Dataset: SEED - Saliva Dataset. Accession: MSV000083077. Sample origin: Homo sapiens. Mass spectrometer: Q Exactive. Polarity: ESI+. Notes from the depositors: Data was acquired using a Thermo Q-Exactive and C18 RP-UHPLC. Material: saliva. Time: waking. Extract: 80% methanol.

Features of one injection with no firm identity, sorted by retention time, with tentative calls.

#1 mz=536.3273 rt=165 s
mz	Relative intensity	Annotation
87.0441	1.000	C4H7O2+
89.0598	0.319	C4H9O2+
113.0598	0.219	C6H9O2+
133.0861	0.218	C6H13O3+
70.0655	0.153
131.0704	0.104	C6H11O3+
177.1120	0.068	C8H17O4+
-> C22H50NO13+; most likely C22H46O13 as [M+NH4]+. No structure assigned. (p = 0.83)

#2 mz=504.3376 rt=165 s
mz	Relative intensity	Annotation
89.0597	1.000	C4H9O2+
133.0858	0.671	C6H13O3+
177.1121	0.183	C8H17O4+
459.2795	0.089	C20H43O11+ (C2H7N lost)
87.0439	0.067	C4H7O2+
70.0654	0.052
-> [M+NH4]+ of C22H46O11; best candidate, uncertain: CCOCCOCCOCCOCCOCCOCCOCCOCCOCCOCCO. Likely class: Organooxygen compounds. (p = 0.64).
Structure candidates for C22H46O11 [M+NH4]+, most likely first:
  64% CCOCCOCCOCCOCCOCCOCCOCCOCCOCCOCCO
  3% OCCOCCOCCOCCOCCCCOCCOCCOCCOCCOCCO
  33% something else

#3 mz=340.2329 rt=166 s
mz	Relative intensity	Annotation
87.0441	1.000	C4H7O2+
85.0648	0.175	C5H9O+
295.1750	0.133	C13H27O7+ (C2H7N lost)
101.0598	0.127	C5H9O2+
117.0546	0.110	C5H9O3+
219.1229	0.099
168.0879	0.094
89.0597	0.092	C4H9O2+
103.0390	0.048	C4H7O3+
340.2338	0.047	C15H34NO7+ (precursor)
-> Ion formula probably C15H34NO7+. (p = 0.66).
Structure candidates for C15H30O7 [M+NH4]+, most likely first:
  17% C=C(C)OCCOCCOCCOCCOCCOCCO
  12% CC(=O)OCCOCCOCCOCCOCCOC(C)C
  71% something else

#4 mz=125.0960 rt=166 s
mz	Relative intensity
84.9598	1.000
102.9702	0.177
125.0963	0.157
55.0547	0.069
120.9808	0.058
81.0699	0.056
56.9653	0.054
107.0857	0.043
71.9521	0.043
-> Ion formula probably C8H13O+. May be an in-source fragment. Much of the strong signal is not assigned to this ion.

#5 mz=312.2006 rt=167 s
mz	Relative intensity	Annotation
87.0441	1.000	C4H7O2+
101.0597	0.388	C5H9O2+
89.0597	0.292	C4H9O2+
59.0496	0.151	C3H7O+
73.0650	0.138	C4H9O+
117.0910	0.114	C6H13O2+
133.0859	0.112	C6H13O3+
103.0753	0.099	C5H11O2+
-> Ion formula probably C13H30NO7+. (p = 0.66).
Structure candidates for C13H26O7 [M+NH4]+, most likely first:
  7% COCCOCCOCCOCCOCCC(=O)OC
  7% COCCOCCOCCOCCOCCOC(C)=O
  86% something else

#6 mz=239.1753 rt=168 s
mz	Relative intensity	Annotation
239.1752	1.000	C13H23N2O2+ (precursor)
221.1651	0.380	C13H21N2O+ (H2O lost)
89.0597	0.283
133.0859	0.087
139.0390	0.041
91.9128	0.029
77.0299	0.019
198.0997	0.018
83.9653	0.016
-> C13H23N2O2+; most likely C13H22N2O2 as [M+H]+. No structure assigned. This scan alone may not settle the call. (p = 0.83).
Structure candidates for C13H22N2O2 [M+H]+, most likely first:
  25% 10-(1H-imidazol-5-yl)decanoic acid, O=C(O)CCCCCCCCCc1cnc[nH]1
  8% 9-(1-methylimidazol-2-yl)nonanoic acid, Cn1ccnc1CCCCCCCCC(=O)O
  67% something else

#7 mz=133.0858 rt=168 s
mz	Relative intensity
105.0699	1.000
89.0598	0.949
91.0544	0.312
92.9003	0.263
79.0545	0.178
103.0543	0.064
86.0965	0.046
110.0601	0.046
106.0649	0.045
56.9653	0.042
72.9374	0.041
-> Ion formula C6H13O3+; adduct and structure open. May be an in-source fragment.

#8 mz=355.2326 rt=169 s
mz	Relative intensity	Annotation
89.0597	1.000	C4H9O2+
133.0859	0.427	C6H13O3+
59.0496	0.244	C3H7O+
103.0753	0.139	C5H11O2+
147.1015	0.136	C7H15O3+
87.0441	0.065	C4H7O2+
177.1122	0.054	C8H17O4+
-> Tentatively COCCOCCOCCOCCOCCOCCOCCCO or a related isomer (C16H34O8, [M+H]+). (p = 0.51).
Structure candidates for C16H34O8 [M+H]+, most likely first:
  23% COCCOCCOCCOCCOCCOCCOCCOC
  5% COCCOCCOCCOCCOCCOCCOCCCO
  72% something else

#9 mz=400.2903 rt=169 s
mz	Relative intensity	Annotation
89.0597	1.000	C4H9O2+
133.0859	0.655	C6H13O3+
147.1015	0.239	C7H15O3+
59.0496	0.228	C3H7O+
355.2329	0.216	C16H35O8+ (C2H7N lost)
103.0755	0.186	C5H11O2+
177.1123	0.146	C8H17O4+
70.0654	0.115
87.0441	0.102	C4H7O2+
191.1280	0.085	C9H19O4+
101.0597	0.079	C5H9O2+
-> Ion formula probably C18H42NO8+. (p = 0.51)

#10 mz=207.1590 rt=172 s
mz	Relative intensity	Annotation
73.0650	1.000	C4H9O+
59.0496	0.468	C3H7O+
161.0600	0.353
89.0597	0.305	C4H9O2+
161.0961	0.265
105.0694	0.160	C8H9+
184.9695	0.150
149.0601	0.137
87.0442	0.133	C4H7O2+
119.0858	0.129	C9H11+ (CH12O4 lost)
149.0962	0.126
189.0551	0.124
147.0445	0.105
133.1013	0.097
84.9598	0.097
91.0539	0.096	C7H7+
165.0552	0.086
147.0806	0.083
170.8712	0.082
179.0707	0.072
81.0706	0.066	C6H9+
86.9009	0.060
55.0185	0.058	C3H3O+
-> C10H23O4+; most likely C10H22O4 as [M+H]+. No structure assigned. (p = 0.72).
Structure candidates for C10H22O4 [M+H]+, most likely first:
  11% COCC(C)OCC(C)OCC(C)O
  5% CC(C)OCCOCCOC(C)CO (in silico)
  84% something else

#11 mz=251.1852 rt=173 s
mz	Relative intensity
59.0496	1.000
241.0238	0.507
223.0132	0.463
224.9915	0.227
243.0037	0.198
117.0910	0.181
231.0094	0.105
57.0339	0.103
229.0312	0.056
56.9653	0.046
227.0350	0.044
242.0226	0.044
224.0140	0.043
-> Ion formula C12H27O5+; adduct and structure open. This scan alone may not settle the call. Much of the strong signal is not assigned to this ion.

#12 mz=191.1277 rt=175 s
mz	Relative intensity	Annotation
89.0597	1.000	C4H9O2+
59.0496	0.562	C3H7O+
169.0350	0.281
167.0556	0.171
168.0560	0.163
133.0856	0.155	C6H13O3+ (C3H6O lost)
145.1012	0.112
131.0857	0.111
103.0754	0.090	C5H11O2+ (C4H8O2 lost)
87.0442	0.088	C4H7O2+
151.0244	0.050
163.0748	0.048
117.0699	0.044
-> C9H19O4+; most likely C9H18O4 as [M+H]+. No structure assigned. (p = 0.89)

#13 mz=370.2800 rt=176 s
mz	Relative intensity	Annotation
89.0597	1.000	C4H9O2+
59.0496	0.759	C3H7O+
103.0754	0.695	C5H11O2+
147.1016	0.520	C7H15O3+
325.2216	0.500	C15H33O7+ (C2H7N lost)
133.0859	0.395	C6H13O3+
161.1172	0.155	C8H17O3+
191.1273	0.142	C9H19O4+
101.0598	0.136	C5H9O2+
205.1435	0.113
87.0442	0.106	C4H7O2+
209.1384	0.061	C9H21O5+
267.1799	0.058	C12H27O6+
249.1706	0.056
107.0702	0.051	C4H11O3+
117.0910	0.049	C6H13O2+
-> Ion formula probably C17H40NO7+. (p = 0.64).
Structure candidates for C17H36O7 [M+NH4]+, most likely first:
  19% CCCCOCCOCCOCCOCCOCCOCCOC
  3% COCCOCCOCCOCCOCCOCCOC(C)(C)C
  78% something else

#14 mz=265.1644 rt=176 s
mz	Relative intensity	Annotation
87.0442	1.000	C4H7O2+
101.0598	0.212	C5H9O2+
89.0598	0.127	C4H9O2+
59.0496	0.092	C3H7O+
176.0447	0.046
133.0856	0.043	C6H13O3+
-> [M+H]+ of C12H24O6; best candidate, uncertain: 18-Crown-6, C1COCCOCCOCCOCCOCCO1. (p = 0.52).
Structure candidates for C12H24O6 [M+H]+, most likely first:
  52% 18-Crown-6, C1COCCOCCOCCOCCOCCO1
  5% 2-[2-[2-(2-ethoxyethoxy)ethoxy]ethoxy]ethyl acetate, CCOCCOCCOCCOCCOC(C)=O (in silico)
  43% something else

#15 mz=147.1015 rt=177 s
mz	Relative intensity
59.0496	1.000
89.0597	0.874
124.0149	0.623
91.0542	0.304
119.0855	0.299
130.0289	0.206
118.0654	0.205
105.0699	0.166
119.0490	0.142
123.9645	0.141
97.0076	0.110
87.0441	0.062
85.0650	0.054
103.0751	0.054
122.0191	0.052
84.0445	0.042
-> C7H15O3+; most likely C7H14O3 as [M+H]+. No structure assigned.

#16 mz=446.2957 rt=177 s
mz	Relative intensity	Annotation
103.0754	1.000	C5H11O2+ (*CCOCCOC)
89.0597	0.954	C4H9O2+
59.0496	0.795	C3H7O+
133.0858	0.551	C6H13O3+
147.1015	0.368	C7H15O3+ (*CCOCCOCCOC)
120.0807	0.159
177.1123	0.144	C8H17O4+
70.0654	0.138
429.2699	0.050	C19H41O10+ (NH3 lost)
87.0441	0.046	C4H7O2+
-> [M+NH4]+ of C19H40O10, probably nonaethylene glycol monomethyl ether, COCCOCCOCCOCCOCCOCCOCCOCCOCCO. Likely class: Organooxygen compounds. (p = 0.74).
Structure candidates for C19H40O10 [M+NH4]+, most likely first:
  74% nonaethylene glycol monomethyl ether, COCCOCCOCCOCCOCCOCCOCCOCCOCCO
  26% something else
